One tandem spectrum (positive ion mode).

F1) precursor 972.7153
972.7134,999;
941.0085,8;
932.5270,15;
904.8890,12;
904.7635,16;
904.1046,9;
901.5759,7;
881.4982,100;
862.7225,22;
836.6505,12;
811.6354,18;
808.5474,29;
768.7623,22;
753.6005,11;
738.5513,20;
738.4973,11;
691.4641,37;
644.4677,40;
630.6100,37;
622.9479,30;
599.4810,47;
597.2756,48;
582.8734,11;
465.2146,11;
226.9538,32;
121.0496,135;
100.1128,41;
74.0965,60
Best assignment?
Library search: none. No confident formula. By mass alone: 100.1128 C6H14N+, 74.0965 C4H12N+.

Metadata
Sample origin: Homo sapiens
Acquired on: 6545 Q-TOF LC/MS
Study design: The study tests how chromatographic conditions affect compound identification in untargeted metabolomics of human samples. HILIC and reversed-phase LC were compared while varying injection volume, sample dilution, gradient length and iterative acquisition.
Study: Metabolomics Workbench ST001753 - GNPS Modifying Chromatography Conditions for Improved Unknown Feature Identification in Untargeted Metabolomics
